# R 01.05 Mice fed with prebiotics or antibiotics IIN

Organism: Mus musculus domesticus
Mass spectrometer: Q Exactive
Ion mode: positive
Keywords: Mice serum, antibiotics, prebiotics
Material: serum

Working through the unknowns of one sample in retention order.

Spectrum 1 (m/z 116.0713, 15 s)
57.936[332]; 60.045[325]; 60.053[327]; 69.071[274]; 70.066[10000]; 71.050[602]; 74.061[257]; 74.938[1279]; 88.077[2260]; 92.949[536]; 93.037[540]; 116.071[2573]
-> [M+H]+ of C5H9NO2, probably Proline, O=C(O)C1CCCN1. Estimated probability 0.71.
Annotated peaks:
116.071: C5H10NO2+ precursor
88.077: C4H10NO+ loss of CO
71.050: C4H7O+ loss of CH3NO
70.066: C4H8N+ pyrrolinium (proline/pyrrolidine immonium)
Chance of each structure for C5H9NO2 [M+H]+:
0.71 Proline, O=C(O)C1CCCN1
0.29 something else

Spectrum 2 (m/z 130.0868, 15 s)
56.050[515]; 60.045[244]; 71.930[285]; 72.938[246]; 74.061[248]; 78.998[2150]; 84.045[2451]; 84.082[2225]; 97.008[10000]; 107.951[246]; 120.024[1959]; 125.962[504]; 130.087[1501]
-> Ion formula C6H12NO2+; adduct and structure open. Much of the strong signal is not assigned to this ion.

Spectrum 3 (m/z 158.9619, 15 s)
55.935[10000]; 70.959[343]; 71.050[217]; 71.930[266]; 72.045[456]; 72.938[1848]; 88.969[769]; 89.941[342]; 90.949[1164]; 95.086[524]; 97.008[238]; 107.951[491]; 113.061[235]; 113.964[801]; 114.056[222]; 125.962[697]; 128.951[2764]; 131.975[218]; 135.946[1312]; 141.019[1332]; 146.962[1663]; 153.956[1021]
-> Reads as inorganic or metal-containing ion. Estimated probability 0.80.

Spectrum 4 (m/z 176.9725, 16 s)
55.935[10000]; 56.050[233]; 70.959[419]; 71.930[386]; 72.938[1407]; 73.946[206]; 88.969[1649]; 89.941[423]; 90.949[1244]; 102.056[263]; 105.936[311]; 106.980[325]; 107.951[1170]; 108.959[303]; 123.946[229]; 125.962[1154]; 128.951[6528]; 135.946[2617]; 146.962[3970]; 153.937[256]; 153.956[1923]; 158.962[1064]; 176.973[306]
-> Reads as inorganic or metal-containing ion. Estimated probability 0.80.

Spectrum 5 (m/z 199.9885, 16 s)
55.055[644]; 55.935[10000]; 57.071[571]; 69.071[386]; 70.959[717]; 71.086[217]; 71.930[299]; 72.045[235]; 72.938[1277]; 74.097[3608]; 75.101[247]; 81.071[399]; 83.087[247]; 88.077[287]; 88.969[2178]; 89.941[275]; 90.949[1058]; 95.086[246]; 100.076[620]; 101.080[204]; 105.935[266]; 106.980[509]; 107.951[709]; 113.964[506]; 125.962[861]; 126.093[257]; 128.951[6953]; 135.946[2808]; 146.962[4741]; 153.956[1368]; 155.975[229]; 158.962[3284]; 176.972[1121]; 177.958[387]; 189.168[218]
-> Reads as inorganic or metal-containing ion. Estimated probability 0.80.

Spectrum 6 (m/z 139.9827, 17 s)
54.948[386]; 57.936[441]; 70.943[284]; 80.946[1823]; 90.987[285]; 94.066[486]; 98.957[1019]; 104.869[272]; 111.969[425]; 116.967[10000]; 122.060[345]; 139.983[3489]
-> Reads as inorganic or metal-containing ion. Estimated probability 0.80.

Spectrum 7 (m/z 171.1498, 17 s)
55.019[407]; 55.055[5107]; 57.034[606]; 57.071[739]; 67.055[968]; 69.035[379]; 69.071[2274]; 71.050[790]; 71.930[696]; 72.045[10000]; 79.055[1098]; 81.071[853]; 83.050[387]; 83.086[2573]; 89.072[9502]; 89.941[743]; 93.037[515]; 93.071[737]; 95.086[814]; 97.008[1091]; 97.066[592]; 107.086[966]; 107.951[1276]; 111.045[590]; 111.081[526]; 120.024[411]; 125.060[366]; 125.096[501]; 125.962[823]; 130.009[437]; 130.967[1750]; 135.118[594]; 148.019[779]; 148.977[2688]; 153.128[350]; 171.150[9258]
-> Likely formula C9H18N2O ([M+H]+, ion C9H19N2O+). Estimated probability 0.89.
Annotated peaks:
171.150: C9H19N2O+ precursor
125.096: C8H13O+ loss of CH6N2
111.081: C7H11O+ loss of C2H8N2
107.086: C8H11+ loss of CH8N2O
97.066: C6H9O+ loss of C3H10N2
95.086: C7H11+ loss of C2H8N2O
93.071: C7H9+ loss of C2H10N2O
89.072: C3H9N2O+ loss of C6H10
83.086: C6H11+ loss of C3H8N2O
81.071: C6H9+ loss of C3H10N2O
79.055: C6H7+ loss of C3H12N2O
72.045: C3H6NO+ loss of C6H13N
71.050: C4H7O+
69.071: C5H9+
67.055: C5H7+
57.071: C4H9+
57.034: C3H5O+
55.055: C4H7+
55.019: C3H3O+
Chance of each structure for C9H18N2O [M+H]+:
0.14 3-Cyclohexyl-1,1-dimethylurea, CN(C)C(=O)NC1CCCCC1
0.03 N,N,4,4,6-pentamethyl-5,6-dihydro-1,3-oxazin-2-amine, CC1CC(C)(C)N=C(N(C)C)O1
0.83 something else

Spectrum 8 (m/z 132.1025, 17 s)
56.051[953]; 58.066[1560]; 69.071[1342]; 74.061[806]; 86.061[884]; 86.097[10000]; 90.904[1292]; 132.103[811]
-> Tentatively Leucine, CC(C)CC(N)C(=O)O or a related isomer (C6H13NO2, [M+H]+). Likely class: Carboxylic acids and derivatives. Estimated probability 0.54.
Annotated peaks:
132.103: C6H14NO2+ precursor
86.097: C5H12N+ loss of CH2O2
86.061: C4H8NO+ loss of C2H6O
74.061: C3H8NO+ loss of C3H6O
69.071: C5H9+ loss of CH5NO2
58.066: C3H8N+ loss of C3H6O2
56.051: C3H6N+ loss of C3H8O2
Chance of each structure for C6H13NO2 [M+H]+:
0.54 Leucine, CC(C)CC(N)C(=O)O
0.05 Isoleucine, CCC(C)C(N)C(=O)O
0.41 something else

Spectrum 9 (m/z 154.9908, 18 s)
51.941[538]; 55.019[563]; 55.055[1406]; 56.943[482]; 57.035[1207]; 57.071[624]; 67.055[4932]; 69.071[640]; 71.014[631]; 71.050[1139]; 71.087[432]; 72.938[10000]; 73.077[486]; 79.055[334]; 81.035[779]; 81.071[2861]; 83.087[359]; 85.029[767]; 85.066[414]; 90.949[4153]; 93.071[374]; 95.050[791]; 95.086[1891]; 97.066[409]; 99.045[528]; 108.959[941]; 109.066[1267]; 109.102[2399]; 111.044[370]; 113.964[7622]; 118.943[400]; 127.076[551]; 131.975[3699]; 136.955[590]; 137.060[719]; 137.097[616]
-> Reads as iron adduct ion (FeC4H7N2O+). Estimated probability 0.91.

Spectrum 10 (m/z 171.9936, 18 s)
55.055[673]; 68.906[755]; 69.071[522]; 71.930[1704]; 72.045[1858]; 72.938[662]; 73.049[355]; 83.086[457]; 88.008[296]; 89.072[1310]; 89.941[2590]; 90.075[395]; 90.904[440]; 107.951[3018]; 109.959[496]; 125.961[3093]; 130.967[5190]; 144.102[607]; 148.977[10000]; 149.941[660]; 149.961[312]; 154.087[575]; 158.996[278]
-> Reads as inorganic or metal-containing ion. Estimated probability 0.80.

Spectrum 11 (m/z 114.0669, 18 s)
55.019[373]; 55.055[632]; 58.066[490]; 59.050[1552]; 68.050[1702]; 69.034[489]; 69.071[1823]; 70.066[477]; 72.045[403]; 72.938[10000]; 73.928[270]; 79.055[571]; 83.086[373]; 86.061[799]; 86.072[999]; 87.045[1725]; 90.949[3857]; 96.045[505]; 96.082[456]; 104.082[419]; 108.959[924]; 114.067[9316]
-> Best ion formula, uncertain: C4H8N3O+.

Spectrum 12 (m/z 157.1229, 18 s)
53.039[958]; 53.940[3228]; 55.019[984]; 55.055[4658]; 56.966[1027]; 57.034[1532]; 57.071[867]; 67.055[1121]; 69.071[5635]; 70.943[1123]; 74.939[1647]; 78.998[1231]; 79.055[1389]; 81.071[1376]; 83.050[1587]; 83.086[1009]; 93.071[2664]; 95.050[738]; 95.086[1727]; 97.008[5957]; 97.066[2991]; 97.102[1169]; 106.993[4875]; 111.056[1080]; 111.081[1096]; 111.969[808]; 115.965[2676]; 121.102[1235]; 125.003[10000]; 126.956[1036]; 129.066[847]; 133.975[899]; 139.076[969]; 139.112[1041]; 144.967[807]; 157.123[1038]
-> Likely formula C9H16O2 ([M+H]+, ion C9H17O2+). Much of the strong signal is not assigned to this ion.

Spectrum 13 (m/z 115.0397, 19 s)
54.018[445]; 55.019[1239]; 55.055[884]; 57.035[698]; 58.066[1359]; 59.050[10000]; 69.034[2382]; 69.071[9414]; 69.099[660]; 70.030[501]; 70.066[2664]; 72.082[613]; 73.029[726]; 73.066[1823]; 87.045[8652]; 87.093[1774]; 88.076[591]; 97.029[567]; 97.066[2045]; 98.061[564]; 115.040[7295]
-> Neutral losses: CO to 87.045, CH2O2 to 69.034, C2H4O2 to 55.019. Low-mass fragments fit 97.029 C5H5O2+, 87.045 C4H7O2+, 73.029 C3H5O2+, 70.030 C3H4NO+, 69.034 C4H5O+, 59.050 C3H7O+, 57.035 C3H5O+, 55.055 C4H7+, 55.019 C3H3O+.

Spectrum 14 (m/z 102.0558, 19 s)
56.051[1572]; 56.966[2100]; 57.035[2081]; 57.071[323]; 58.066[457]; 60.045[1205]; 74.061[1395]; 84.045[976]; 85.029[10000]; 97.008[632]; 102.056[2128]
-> Likely formula C4H7NO2 ([M+H]+, ion C4H8NO2+). Estimated probability 0.74.
Annotated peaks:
102.056: C4H8NO2+ precursor
85.029: C4H5O2+ loss of NH3
84.045: C4H6NO+ loss of H2O
74.061: C3H8NO+ loss of CO
60.045: C2H6NO+ loss of C2H2O
58.066: C3H8N+ loss of CO2
57.035: C3H5O+ loss of CH3NO
56.051: C3H6N+ loss of CH2O2
Chance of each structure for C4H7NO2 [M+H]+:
0.27 Acetoacetamide, CC(=O)CC(N)=O
0.73 something else

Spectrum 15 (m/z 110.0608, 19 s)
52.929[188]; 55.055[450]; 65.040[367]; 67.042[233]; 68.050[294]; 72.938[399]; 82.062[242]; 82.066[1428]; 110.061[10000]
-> Likely formula C6H7NO ([M+H]+, ion C6H8NO+). Estimated probability 0.84.
Annotated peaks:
110.061: C6H8NO+ precursor
82.066: C5H8N+ loss of CO
68.050: C4H6N+ loss of C2H2O
65.040: C5H5+ loss of CH3NO
55.055: C4H7+ loss of C2HNO

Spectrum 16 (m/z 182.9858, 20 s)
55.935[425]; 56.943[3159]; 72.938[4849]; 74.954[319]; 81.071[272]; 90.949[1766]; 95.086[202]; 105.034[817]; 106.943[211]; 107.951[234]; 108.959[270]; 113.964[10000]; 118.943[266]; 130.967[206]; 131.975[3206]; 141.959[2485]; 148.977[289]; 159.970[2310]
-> Reads as inorganic or metal-containing ion. Estimated probability 0.80.
